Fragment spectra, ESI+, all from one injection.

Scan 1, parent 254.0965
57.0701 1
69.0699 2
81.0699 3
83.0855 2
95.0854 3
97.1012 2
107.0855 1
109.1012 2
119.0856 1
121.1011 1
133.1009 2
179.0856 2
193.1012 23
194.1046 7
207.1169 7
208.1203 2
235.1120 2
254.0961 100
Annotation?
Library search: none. No formula scored well. Fragments with one fitting formula: 133.1009 C10H13+, 121.1011 C9H13+, 119.0856 C9H11+, 109.1012 C8H13+, 107.0855 C8H11+, 97.1012 C7H13+, 95.0854 C7H11+, 83.0855 C6H11+, 81.0699 C6H9+, 69.0699 C5H9+, 57.0701 C4H9+. RT 5.9 min.

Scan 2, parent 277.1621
55.0545 8 C4H7+
69.0699 9 C5H9+
81.0698 8 C6H9+
83.0854 12 C6H11+
93.0698 10 C7H9+
95.0854 9 C7H11+
97.1012 14 C7H13+
107.0854 10 C8H11+
109.1012 7 C8H13+
121.1011 8 C9H13+
135.1167 7 C10H15+
149.1325 6 C11H17+
175.0575 13 C11H11S+
189.0732 20 C12H13S+ (C5H12O lost)
203.0888 7 C13H15S+ (C4H10O lost)
237.1271 11
259.2052 6
277.1613 100 C17H25OS+ precursor
Identity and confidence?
Best ion formula, uncertain: C17H25OS+. (p = 0.78). RT 5.9 min.

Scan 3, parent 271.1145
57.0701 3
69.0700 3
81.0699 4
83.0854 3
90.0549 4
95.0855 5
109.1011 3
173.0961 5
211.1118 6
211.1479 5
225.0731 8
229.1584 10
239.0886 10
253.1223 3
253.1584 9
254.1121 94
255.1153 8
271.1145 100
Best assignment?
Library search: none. Formula candidates: C17H19OS+ (score 0.29, explains 72%). Losses from the precursor: CH4O to 239.0886. Fragments with one fitting formula: 95.0855 C7H11+. RT 6.0 min.

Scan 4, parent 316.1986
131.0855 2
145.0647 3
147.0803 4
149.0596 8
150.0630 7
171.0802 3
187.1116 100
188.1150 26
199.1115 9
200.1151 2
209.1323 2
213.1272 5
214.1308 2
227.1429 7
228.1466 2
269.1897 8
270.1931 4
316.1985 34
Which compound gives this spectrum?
[M+H]+ of C20H26O3; best candidate, uncertain: CC(C)c1ccc2c(c1)C(=O)CC1C(C)(C(=O)O)CCCC21C. What was isolated is the M+1 isotope of that ion. (p = 0.62). RT 6.2 min.

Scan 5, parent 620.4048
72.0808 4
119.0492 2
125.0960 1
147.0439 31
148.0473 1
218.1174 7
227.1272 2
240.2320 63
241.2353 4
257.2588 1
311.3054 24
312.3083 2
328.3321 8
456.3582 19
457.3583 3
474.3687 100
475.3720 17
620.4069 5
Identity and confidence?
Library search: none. Formula candidates: C37H54N3O5+ (score 0.16, explains 87%). RT 6.3 min.

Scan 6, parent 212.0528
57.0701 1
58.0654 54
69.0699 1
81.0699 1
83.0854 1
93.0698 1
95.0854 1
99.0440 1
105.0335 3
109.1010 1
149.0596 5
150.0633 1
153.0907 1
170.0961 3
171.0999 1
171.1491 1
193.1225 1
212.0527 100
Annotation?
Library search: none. Formula candidates: C13H10NS+ (score 0.64, explains 46%); C7H11NNaO5+ (score 0.10, explains 62%). If right, neutral C13H9NS, [M+H]+. Fragments with one fitting formula: 58.0654 C3H8N+. RT 6.3 min.

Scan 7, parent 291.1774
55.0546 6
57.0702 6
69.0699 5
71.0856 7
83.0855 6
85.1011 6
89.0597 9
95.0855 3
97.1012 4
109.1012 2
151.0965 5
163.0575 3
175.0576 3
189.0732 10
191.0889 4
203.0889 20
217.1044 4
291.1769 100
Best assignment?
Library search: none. No formula scored well. Fragments with one fitting formula: 151.0965 C6H15O4+, 109.1012 C8H13+, 97.1012 C7H13+, 95.0855 C7H11+, 89.0597 C4H9O2+, 85.1011 C6H13+, 83.0855 C6H11+, 71.0856 C5H11+, 69.0699 C5H9+, 57.0702 C4H9+, 55.0546 C4H7+. RT 6.3 min.

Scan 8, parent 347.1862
81.0698 2
83.0855 2
93.0697 2
95.0855 3
99.0441 2
107.0854 2
109.1011 2
119.0603 5 C7H7N2+
121.1011 2
183.0913 2
195.0906 2
251.0465 6
265.1083 93 C15H13N4O+ (C6H10 lost)
266.1114 9
305.1895 2
307.1674 2
329.2094 2
347.1856 100 C21H23N4O+ precursor
Annotation?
Likely formula C21H22N4O ([M+H]+, ion C21H23N4O+). (p = 0.87). RT 6.4 min.

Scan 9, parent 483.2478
57.0702 5 C4H9+
67.0543 10 C5H7+
71.0856 5 C5H11+
79.0542 5 C6H7+
81.0699 13 C6H9+
85.1012 5 C6H13+
89.0597 18 C4H9O2+
93.0698 8 C7H9+
95.0855 12 C7H11+
107.0855 5 C8H11+
109.1012 7 C8H13+
121.1011 5 C9H13+
133.0859 10 C6H13O3+
148.9973 100 C2H7NaO4P+
190.0239 6
335.2578 24 C21H35O3+
357.2401 8
483.2480 59 C23H41NaO7P+ precursor
What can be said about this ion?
Tentatively CCC=CCC=CCC=CCCCCCCCC(=O)OCC(O)COP(=O)(O)OCC or a related isomer (C23H41O7P, [M+Na]+). Another ion of the same compound would help confirm this. (p = 0.51). RT 6.6 min.

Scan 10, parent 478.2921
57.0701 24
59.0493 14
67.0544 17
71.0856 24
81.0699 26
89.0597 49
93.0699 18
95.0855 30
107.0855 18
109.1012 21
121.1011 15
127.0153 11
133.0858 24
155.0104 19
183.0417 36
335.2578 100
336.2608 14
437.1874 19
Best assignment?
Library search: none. Formula candidates: C23H45NO7P+ (score 0.66, explains 92%). If right, neutral C23H44NO7P, [M+H]+. Under C23H45NO7P+: main product ions: 335.2578 C21H35O3+, 183.0417 C5H12O5P+, 155.0104 C3H8O5P+, 133.0858 C6H13O3+, 127.0153 C2H8O4P+, 121.1011 C9H13+, 109.1012 C8H13+, 107.0855 C8H11+, 95.0855 C7H11+, 93.0699 C7H9+, 89.0597 C4H9O2+, 81.0699 C6H9+, 71.0856 C5H11+, 67.0544 C5H7+, 59.0493 C3H7O+, 57.0701 C4H9+. RT 6.7 min.

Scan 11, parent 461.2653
67.0543 20 C5H7+
81.0698 30 C6H9+
89.0596 25 C4H9O2+
93.0698 15 C7H9+
95.0854 28 C7H11+
98.9840 20 H4O4P+
107.0854 14 C8H11+
109.1011 16 C8H13+
121.1010 14 C9H13+
127.0153 27 C2H8O4P+
133.0857 13 C6H13O3+
155.0102 30 C3H8O5P+
183.0415 61 C5H12O5P+
201.0520 12 C5H14O6P+
261.2209 16 C18H29O+
335.2575 100 C21H35O3+
336.2610 14
363.3098 14
What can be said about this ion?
Tentatively CCC=CCC=CCC=CCCCCCCCC(=O)OCC(O)COP(=O)(O)OCC or a related isomer (C23H41O7P, [M+H]+). (p = 0.52). RT 6.9 min.
Candidates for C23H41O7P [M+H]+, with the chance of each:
- CCC=CCC=CCC=CCCCCCCCC(=O)OCC(O)COP(=O)(O)OCC 0.43
- CCC=CCC=CCC=CCCCCCCCC(=O)OC(CO)COP(=O)(O)OCC (in silico) 0.04
- not listed 0.53

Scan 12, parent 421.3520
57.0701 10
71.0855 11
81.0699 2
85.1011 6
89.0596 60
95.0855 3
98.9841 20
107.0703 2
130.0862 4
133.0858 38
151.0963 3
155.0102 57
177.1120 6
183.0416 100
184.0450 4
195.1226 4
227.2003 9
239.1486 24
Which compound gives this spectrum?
Likely formula C23H48O6 ([M+H]+, ion C23H49O6+). Some main peaks are unassigned, so the spectrum may be mixed. RT 7.6 min.

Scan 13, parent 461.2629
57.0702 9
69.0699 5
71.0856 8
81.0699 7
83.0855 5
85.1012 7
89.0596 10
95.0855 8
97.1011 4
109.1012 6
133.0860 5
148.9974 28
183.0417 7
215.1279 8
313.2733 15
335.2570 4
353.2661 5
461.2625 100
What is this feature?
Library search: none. Formula candidates: C21H43NaO7P+ (score 0.56, explains 93%). If right, neutral C21H43O7P, [M+Na]+. Under C21H43NaO7P+: main product ions: 353.2661 C19H38NaO4+, 313.2733 C19H37O3+, 215.1279 C11H19O4+, 148.9974 C2H7NaO4P+, 133.0860 C6H13O3+, 109.1012 C8H13+, 97.1011 C7H13+, 95.0855 C7H11+, 89.0596 C4H9O2+, 85.1012 C6H13+, 83.0855 C6H11+, 81.0699 C6H9+, 71.0856 C5H11+, 69.0699 C5H9+, 57.0702 C4H9+. RT 7.6 min.

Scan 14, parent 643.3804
57.0701 5 C4H9+
59.0494 4
71.0855 5 C5H11+
85.1011 3
87.0440 5 C4H7O2+
89.0596 9
127.0001 8 C3H4NaO4+
133.0859 5
255.2317 12 C16H31O2+
461.3386 2
479.3492 91 C30H48NaO3+
480.3527 15
539.3707 63
540.3740 12
583.3596 6 C33H52NaO7+ (C2H4O2 lost)
599.3913 34 C34H56NaO7+ (CO2 lost)
600.3951 7
643.3801 100 C35H56NaO9+ precursor
Annotation?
Likely C=C(C)C(O)CCC(C)(O)C1(O)CCC2(C)C1C(OC(C)=O)CC1C3(C)CCC(OC(=O)CC(=O)O)C(C)(C)C3CCC12C or a close isomer (C35H56O9, [M+Na]+). Another ion of the same compound would help confirm this. (p = 0.71). RT 7.7 min.

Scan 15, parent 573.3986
57.0702 3 C4H9+
59.0494 3 C3H7O+
67.0544 1 C5H7+
69.0700 1 C5H9+
71.0855 2 C5H11+
81.0699 2 C6H9+
83.0856 1 C6H11+
85.1012 2 C6H13+
87.0442 2 C4H7O2+
89.0597 5
95.0854 2 C7H11+
109.1012 2 C8H13+
115.0755 1 C6H11O2+
117.0908 1 C6H13O2+
133.0860 3
142.9383 2
453.3547 3
573.3975 100 C31H57O9+ precursor
Best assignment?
Likely formula C31H56O9 ([M+H]+, ion C31H57O9+). This scan alone may not settle the call. (p = 0.88). RT 8.2 min.

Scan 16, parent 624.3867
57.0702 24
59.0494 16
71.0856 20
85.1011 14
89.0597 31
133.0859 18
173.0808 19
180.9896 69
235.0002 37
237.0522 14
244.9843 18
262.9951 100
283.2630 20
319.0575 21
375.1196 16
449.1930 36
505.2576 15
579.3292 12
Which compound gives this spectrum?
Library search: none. Formula candidates: C30H59NO10P+ (score 0.62, explains 86%); C35H55NNaO7+ (score 0.09, explains 86%). If right, neutral C30H58NO10P, [M+H]+. Under C30H59NO10P+: fragment formulas: 579.3292 C28H52O10P+, 319.0575 C12H16O8P+, 283.2630 C18H35O2+, 262.9951 C8H8O8P+, 244.9843 C8H6O7P+, 237.0522 C8H14O6P+, 235.0002 C7H8O7P+, 180.9896 C4H6O6P+, 173.0808 C8H13O4+, 133.0859 C6H13O3+, 89.0597 C4H9O2+, 85.1011 C6H13+, 71.0856 C5H11+, 59.0494 C3H7O+, 57.0702 C4H9+. Losses from the precursor: C2H7N to 579.3292. RT 8.3 min.

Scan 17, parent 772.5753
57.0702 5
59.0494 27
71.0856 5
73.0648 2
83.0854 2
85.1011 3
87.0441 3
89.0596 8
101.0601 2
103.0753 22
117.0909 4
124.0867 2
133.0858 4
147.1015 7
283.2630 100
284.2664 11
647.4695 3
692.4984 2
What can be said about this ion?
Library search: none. No formula scored well. Fragments with one fitting formula: 147.1015 C7H15O3+, 103.0753 C5H11O2+, 89.0596 C4H9O2+, 59.0494 C3H7O+. RT 8.7 min.

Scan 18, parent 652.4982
57.0701 10 C4H9+
59.0493 9 C3H7O+
71.0855 7 C5H11+
85.1011 4
87.0440 3
89.0596 10
101.0597 5 C5H9O2+
133.0859 5
143.1065 4
171.1377 100 C10H19O2+
172.1412 5
199.1692 7 C12H23O2+
227.2002 97 C14H27O2+
228.2037 8
255.2314 5 C16H31O2+
297.2782 6 C19H37O2+
311.2938 7 C20H39O2+
652.4933 5 C34H70NO10+ precursor
Identity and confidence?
Tentatively CCCCCCCCCCCC(=O)OCCOCCOCCOCCOCCOCCOCCOC(=O)CCCCCCC or a related isomer (C34H66O10, [M+NH4]+). Class: Fatty Acyls. (p = 0.52). RT 9.1 min.
Candidates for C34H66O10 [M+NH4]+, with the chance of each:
- CCCCCCCCCCCC(=O)OCCOCCOCCOCCOCCOCCOCCOC(=O)CCCCCCC 0.52
- CCCCCCCCCCCC(=O)OCCOCCOCCOCCOCCOCCOCCOC(=O)C(CC)CCCC 0.21
- not listed 0.27

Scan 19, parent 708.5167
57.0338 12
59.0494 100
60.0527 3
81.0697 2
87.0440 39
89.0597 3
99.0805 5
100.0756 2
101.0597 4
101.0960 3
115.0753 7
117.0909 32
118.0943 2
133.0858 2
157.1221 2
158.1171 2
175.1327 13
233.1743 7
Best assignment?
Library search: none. Formula candidates: C37H75NO9P+ (score 0.77, explains 92%). If right, neutral C37H74NO9P, [M+H]+. Under C37H75NO9P+: fragment formulas: 233.1743 C12H25O4+, 175.1327 C9H19O3+, 117.0909 C6H13O2+, 115.0753 C6H11O2+, 99.0805 C6H11O+, 87.0440 C4H7O2+, 59.0494 C3H7O+, 57.0338 C3H5O+. RT 9.3 min.

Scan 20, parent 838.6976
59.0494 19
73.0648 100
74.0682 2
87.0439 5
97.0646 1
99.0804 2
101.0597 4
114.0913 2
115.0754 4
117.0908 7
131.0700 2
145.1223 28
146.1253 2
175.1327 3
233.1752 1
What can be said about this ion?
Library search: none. No formula scored well. Fragments with one fitting formula: 145.1223 C8H17O2+, 117.0908 C6H13O2+, 87.0439 C4H7O2+, 73.0648 C4H9O+, 59.0494 C3H7O+. RT 9.7 min.

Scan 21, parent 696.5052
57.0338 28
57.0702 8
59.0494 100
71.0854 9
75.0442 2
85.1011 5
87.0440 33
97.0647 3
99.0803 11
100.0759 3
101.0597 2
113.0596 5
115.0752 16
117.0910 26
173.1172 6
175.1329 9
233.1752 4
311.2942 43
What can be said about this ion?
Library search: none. Formula candidates: C39H70NO9+ (score 0.77, explains 98%). If right, neutral C39H69NO9, [M+H]+. Under C39H70NO9+: main product ions: 311.2942 C20H39O2+, 233.1752 C12H25O4+, 175.1329 C9H19O3+, 173.1172 C9H17O3+, 117.0910 C6H13O2+, 115.0752 C6H11O2+, 113.0596 C6H9O2+, 99.0803 C6H11O+, 87.0440 C4H7O2+, 85.1011 C6H13+, 71.0854 C5H11+, 59.0494 C3H7O+, 57.0702 C4H9+, 57.0338 C3H5O+. RT 10.7 min.

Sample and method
Source given for the study: built environment
Acquired on: Q Exactive
Extract: 50% ethanol
Surface location: floor_by_exit
Material: cloth surface swab
Setting: research building
Method: C18 positive ESI Q Exactive Plus
Project: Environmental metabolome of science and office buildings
